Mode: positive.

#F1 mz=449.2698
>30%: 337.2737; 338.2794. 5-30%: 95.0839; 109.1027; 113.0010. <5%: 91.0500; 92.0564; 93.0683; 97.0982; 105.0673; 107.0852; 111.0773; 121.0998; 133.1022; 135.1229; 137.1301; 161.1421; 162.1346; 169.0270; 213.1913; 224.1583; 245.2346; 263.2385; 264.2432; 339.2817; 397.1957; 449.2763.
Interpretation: Tentatively CCCCCC=CCC=CCCCCCCCC(=O)OCC(O)COP(=O)(O)OC or a related isomer (C22H41O7P, [M+H]+). Retention 329 s.
Candidates for C22H41O7P [M+H]+, with the chance of each: CCCCCC=CCC=CCCCCCCCC(=O)OCC(O)COP(=O)(O)OC: 0.58; CCCCCC=CCC=CCCCCCCCC(=O)OC(CO)COP(=O)(O)OC (in silico): 0.04; not listed: 0.38
Annotated peaks: 95.0839 C7H11+; 109.1027 C8H13+; 113.0010 CH6O4P+; 337.2737 C21H37O3+

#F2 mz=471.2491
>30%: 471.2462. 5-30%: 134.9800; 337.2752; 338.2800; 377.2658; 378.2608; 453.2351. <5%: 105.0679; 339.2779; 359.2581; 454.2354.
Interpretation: Ion C22H41NaO7P+, likely [M+Na]+ of C22H41O7P; structure open. Retention 336 s.
Candidates for C22H41O7P [M+Na]+, with the chance of each: CCCCCC=CCC=CCCCCCCCC(=O)OCC(O)COP(=O)(O)OC: 0.48; CCCCCC=CCC=CCCCCCCCC(=O)OC(CO)COP(=O)(O)OC (in silico): 0.06; not listed: 0.46
Annotated peaks: 134.9800 CH5NaO4P+; 359.2581 C21H36NaO3+; 377.2658 C21H38NaO4+ loss of CH3O3P; 453.2351 C22H39NaO6P+ loss of H2O; 471.2462 precursor

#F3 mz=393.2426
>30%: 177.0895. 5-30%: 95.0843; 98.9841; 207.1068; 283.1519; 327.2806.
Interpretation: Tentative composition C19H38O6P+. This scan alone may not settle the call. Retention 340 s.
Annotated peaks: 95.0843 C7H11+; 98.9841 H4O4P+; 177.0895 C11H13O2+

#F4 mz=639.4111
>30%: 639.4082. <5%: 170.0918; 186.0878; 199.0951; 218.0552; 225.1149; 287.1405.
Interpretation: [M+Na]+ of C33H60O10; best candidate, uncertain: Nonoxynol-9, CCCCCCCCCc1ccc(OCCOCCOCCOCCOCCOCCOCCOCCOCCO)cc1. This ion alone may not settle the call. Retention 347 s.
Annotated peaks: 225.1149 C12H17O4+; 639.4082 precursor

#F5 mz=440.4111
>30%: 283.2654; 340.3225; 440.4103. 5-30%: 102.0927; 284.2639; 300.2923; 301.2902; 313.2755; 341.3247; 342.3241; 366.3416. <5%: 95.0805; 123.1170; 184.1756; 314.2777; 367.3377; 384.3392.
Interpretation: Ion C27H54NO3+, likely [M+H]+ of C27H53NO3; structure open. Retention 354 s.
Candidates for C27H53NO3 [M+H]+, with the chance of each: CCCCCCCCCCCCCCCC(=O)OCCN1C(C)(C)CC(O)CC1(C)C (in silico): 0.20; not listed: 0.80
Annotated peaks: 102.0927 C5H12NO+; 283.2654 C18H35O2+; 300.2923 C18H38NO2+; 313.2755 C19H37O3+; 340.3225 C21H42NO2+; 440.4103 precursor

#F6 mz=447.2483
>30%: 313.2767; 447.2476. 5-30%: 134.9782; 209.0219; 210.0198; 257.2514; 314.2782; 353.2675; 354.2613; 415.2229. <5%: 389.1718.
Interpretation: Tentatively CCCCCCCCCCCCCCCC(=O)OCC(O)COP(=O)(O)OC or a related isomer (C20H41O7P, [M+Na]+). Retention 356 s.
Candidates for C20H41O7P [M+Na]+, with the chance of each: CCCCCCCCCCCCCCCC(=O)OCC(O)COP(=O)(O)OC: 0.62; not listed: 0.38
Annotated peaks: 313.2767 C19H37O3+; 353.2675 C19H38NaO4+ loss of CH3O3P; 389.1718 C16H31NaO7P+ loss of C4H10; 415.2229 C19H37NaO6P+ loss of CH4O; 447.2476 precursor

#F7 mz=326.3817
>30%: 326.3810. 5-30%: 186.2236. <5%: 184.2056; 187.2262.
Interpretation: Likely Didecyl-dimethylammonium, CCCCCCCCCC[N+](C)(C)CCCCCCCCCC or a close isomer (C22H48N, [M]+). Class: Organonitrogen compounds. This scan alone may not settle the call. Retention 358 s.
Candidates for C22H48N [M]+, with the chance of each: Didecyl-dimethylammonium, CCCCCCCCCC[N+](C)(C)CCCCCCCCCC: 0.83; not listed: 0.17
Annotated peaks: 184.2056 C12H26N+; 186.2236 C12H28N+; 326.3810 precursor

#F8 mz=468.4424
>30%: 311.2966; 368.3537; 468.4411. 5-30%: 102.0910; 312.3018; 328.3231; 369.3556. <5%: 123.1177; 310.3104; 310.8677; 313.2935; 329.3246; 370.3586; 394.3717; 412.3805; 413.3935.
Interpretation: Tentatively CCCCCCCCCCCCCCCCCC(=O)OCCN1C(C)(C)CC(O)CC1(C)C or a related isomer (C29H57NO3, [M+H]+). Class: Fatty Acyls. Retention 391 s.
Candidates for C29H57NO3 [M+H]+, with the chance of each: CCCCCCCCCCCCCCCCCC(=O)OCCN1C(C)(C)CC(O)CC1(C)C: 0.63; not listed: 0.37
Annotated peaks: 102.0910 C5H12NO+; 311.2966 C20H39O2+; 328.3231 C20H42NO2+; 368.3537 C23H46NO2+; 468.4411 precursor

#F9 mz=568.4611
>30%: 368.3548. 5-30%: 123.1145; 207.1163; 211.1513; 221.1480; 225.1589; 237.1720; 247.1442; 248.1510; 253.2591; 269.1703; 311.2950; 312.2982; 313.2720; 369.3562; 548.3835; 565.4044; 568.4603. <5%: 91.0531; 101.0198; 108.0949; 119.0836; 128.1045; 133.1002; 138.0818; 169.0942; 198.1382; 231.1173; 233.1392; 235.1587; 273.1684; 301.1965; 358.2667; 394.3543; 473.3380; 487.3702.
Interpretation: Tentative composition C33H62NO6+. This scan alone may not settle the call. Retention 400 s.
Candidates for C33H61NO6 [M+H]+, with the chance of each: CCCCCCCCCCCCCCCCCC(=O)OCCN1C(C)(C)CC(OC(=O)CCC(=O)O)CC1(C)C (in silico): 0.13; not listed: 0.87
Annotated peaks: 133.1002 C10H13+; 207.1163 C16H15+; 231.1173 C18H15+; 248.1510 C11H22NO5+; 273.1684 C14H25O5+; 301.1965 C23H25+; 311.2950 C20H39O2+; 313.2720 C19H37O3+; 368.3548 C23H46NO2+; 568.4603 precursor

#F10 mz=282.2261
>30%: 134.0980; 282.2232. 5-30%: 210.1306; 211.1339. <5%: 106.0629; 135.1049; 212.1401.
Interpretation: [M+H]+ of C20H27N; best candidate, uncertain: N-phenyl-4-(2,4,4-trimethylpentan-2-yl)aniline, CC(C)(C)CC(C)(C)c1ccc(Nc2ccccc2)cc1. Retention 422 s.
Candidates for C20H27N [M+H]+, with the chance of each: N-phenyl-4-(2,4,4-trimethylpentan-2-yl)aniline, CC(C)(C)CC(C)(C)c1ccc(Nc2ccccc2)cc1: 0.58; DBDPA, CC(C)(C)c1ccc(Nc2ccc(C(C)(C)C)cc2)cc1: 0.10; 4-(2-methylheptan-2-yl)-N-phenylaniline, CCCCCC(C)(C)c1ccc(Nc2ccccc2)cc1: 0.06; not listed: 0.26
Annotated peaks: 134.0980 C9H12N+; 282.2232 precursor

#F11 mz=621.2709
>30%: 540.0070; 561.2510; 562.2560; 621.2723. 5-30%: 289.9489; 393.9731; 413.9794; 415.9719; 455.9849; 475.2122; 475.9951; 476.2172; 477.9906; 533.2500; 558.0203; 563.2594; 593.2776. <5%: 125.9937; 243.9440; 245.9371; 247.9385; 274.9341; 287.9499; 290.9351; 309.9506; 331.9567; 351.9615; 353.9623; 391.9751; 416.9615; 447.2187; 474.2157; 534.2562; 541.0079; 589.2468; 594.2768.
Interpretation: Tentative composition C36H37N4O6+. Retention 437 s.

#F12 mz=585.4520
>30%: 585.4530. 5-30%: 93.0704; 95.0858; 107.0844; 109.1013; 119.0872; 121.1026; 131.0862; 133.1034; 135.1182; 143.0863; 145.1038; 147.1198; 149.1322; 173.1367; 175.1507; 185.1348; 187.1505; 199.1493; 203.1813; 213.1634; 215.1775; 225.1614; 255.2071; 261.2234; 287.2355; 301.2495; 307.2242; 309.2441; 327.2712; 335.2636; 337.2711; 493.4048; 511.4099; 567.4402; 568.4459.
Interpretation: Ion formula C37H61O5+; adduct and structure open. Class: Glycerolipids. Retention 438 s.
Annotated peaks: 93.0704 C7H9+; 95.0858 C7H11+; 107.0844 C8H11+; 109.1013 C8H13+; 119.0872 C9H11+; 121.1026 C9H13+; 131.0862 C10H11+; 135.1182 C10H15+; 143.0863 C11H11+; 149.1322 C11H17+; 199.1493 C15H19+; 203.1813 C15H23+; 213.1634 C16H21+; 215.1775 C16H23+; 225.1614 C17H21+; 261.2234 C18H29O+; 287.2355 C20H31O+; 301.2495 C21H33O+; 307.2242 C19H31O3+; 309.2441 C19H33O3+; 327.2712 C23H35O+; 337.2711 C21H37O3+; 493.4048 C34H53O2+ loss of C3H8O3; 511.4099 C34H55O3+ loss of C3H6O2; 567.4402 C37H59O4+ loss of H2O; 585.4530 precursor

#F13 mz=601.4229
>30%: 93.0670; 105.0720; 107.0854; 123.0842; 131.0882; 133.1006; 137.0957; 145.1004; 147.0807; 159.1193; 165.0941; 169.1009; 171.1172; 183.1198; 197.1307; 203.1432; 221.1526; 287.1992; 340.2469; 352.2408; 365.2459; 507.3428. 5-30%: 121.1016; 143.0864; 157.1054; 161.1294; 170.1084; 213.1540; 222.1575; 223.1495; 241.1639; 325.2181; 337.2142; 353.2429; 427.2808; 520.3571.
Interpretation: Tentative composition C40H57O4+. This scan alone may not settle the call. Retention 443 s.
Annotated peaks: 107.0854 C8H11+; 121.1016 C9H13+; 133.1006 C10H13+; 137.0957 C9H13O+; 143.0864 C11H11+; 145.1004 C11H13+; 147.0807 C10H11O+; 169.1009 C13H13+; 171.1172 C13H15+; 197.1307 C15H17+; 203.1432 C14H19O+; 221.1526 C14H21O2+; 223.1495 C17H19+; 287.1992 C19H27O2+; 325.2181 C22H29O2+; 337.2142 C23H29O2+; 365.2459 C25H33O2+; 427.2808 C27H39O4+; 507.3428 C33H47O4+ loss of C7H10

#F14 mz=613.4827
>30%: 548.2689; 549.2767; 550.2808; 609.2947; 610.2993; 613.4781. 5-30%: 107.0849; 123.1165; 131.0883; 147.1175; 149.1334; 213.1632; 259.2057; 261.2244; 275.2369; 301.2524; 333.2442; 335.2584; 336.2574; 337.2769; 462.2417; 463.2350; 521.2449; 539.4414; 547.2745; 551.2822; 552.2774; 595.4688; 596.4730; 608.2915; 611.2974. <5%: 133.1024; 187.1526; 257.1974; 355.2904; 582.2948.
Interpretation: Tentative composition C39H65O5+. Much of the strong signal is not assigned to this ion. Retention 468 s.

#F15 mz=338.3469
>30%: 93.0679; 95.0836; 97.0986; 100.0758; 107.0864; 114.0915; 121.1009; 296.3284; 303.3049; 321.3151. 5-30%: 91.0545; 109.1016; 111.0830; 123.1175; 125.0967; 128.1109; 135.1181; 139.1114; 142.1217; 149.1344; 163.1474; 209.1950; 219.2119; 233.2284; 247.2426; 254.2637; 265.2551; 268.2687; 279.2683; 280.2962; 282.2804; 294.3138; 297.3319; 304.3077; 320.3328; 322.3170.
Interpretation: A weak lead: FA 22:1 amide, C22H43NO, [M+H]+. Retention 479 s.
Annotated peaks: 91.0545 C7H7+; 100.0758 C5H10NO+; 107.0864 C8H11+; 109.1016 C8H13+; 114.0915 C6H12NO+; 121.1009 C9H13+; 123.1175 C9H15+; 125.0967 C8H13O+; 135.1181 C10H15+; 139.1114 C9H15O+; 142.1217 C8H16NO+; 149.1344 C11H17+; 163.1474 C12H19+; 265.2551 C18H33O+ loss of C4H11N; 279.2683 C19H35O+ loss of C3H9N; 282.2804 C18H36NO+ loss of C4H8; 294.3138 C20H40N+ loss of C2H4O; 296.3284 C20H42N+ loss of C2H2O; 303.3049 C22H39+ loss of H2O + NH3; 320.3328 C22H42N+ loss of H2O; 321.3151 C22H41O+ loss of NH3

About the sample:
Organisms in the study include: Solanum lycopersicum, Capsicum annuum, Solanum umbelliferum
Instrument: micrOTOF-Q II
Material: leaf
Extract: ethyl acetate:methanol:water 2:2:1
Study: 3D Nightshades MTQ
MassIVE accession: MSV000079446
